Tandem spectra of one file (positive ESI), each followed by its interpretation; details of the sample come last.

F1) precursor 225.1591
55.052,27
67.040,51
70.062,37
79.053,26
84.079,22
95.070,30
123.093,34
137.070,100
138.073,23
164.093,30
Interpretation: Best ion formula, uncertain: C12H21N2O2+. Retention time: 80 s.
Peak formulas, by exact mass: 79.053 C6H7+ (loss of C6H14N2O2) | 137.070 C7H9N2O+ (loss of C5H12O)

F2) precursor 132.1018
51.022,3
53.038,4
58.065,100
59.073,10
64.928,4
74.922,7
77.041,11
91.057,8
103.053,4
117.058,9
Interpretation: Likely formula C6H13NO2 ([M+H]+, ion C6H14NO2+). Retention time: 82 s.
Peak formulas, by exact mass: 58.065 C3H8N+ (loss of C3H6O2)
Chance of each structure: Alanine betaine, CC(C(=O)[O-])[N+](C)(C)C as [M+H]+: 0.29 | (2-methoxy-2-oxoethyl)-trimethylazanium, COC(=O)C[N+](C)(C)C as [M]+: 0.07 | Beta-alanine betaine, C[N+](C)(C)CCC(=O)[O-] as [M+H]+: 0.04 | (3-hydroxy-2-oxopropyl)-trimethylazanium, C[N+](C)(C)CC(=O)CO as [M]+: 0.04 | not listed: 0.56

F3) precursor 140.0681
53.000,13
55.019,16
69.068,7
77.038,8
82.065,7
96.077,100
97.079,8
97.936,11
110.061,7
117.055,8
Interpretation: Best ion formula, uncertain: C5H11NNaO2+. Retention time: 83 s.
Peak formulas, by exact mass: 53.000 CH2NaO+ (loss of C4H9NO) | 55.019 C3H3O+ (loss of C2H8NNaO) | 69.068 C5H9+ (loss of H2NNaO2) | 82.065 C5H8N+ (loss of H3NaO2) | 96.077 C4H11NNa+ (loss of CO2)
Chance of each structure for C5H11NO2 [M+Na]+: VALINE, CC(C)C(N)C(=O)O: 0.08 | Diethylcarbamic acid, CCN(CC)C(=O)O: 0.03 | not listed: 0.89

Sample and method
Species: Antarctic bacteria
MS platform: Agilent QTOF
Preparation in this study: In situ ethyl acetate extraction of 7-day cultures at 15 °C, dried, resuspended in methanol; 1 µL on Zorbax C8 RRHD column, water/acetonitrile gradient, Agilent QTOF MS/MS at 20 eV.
Treatment: untreated control
Medium: SCA
Project: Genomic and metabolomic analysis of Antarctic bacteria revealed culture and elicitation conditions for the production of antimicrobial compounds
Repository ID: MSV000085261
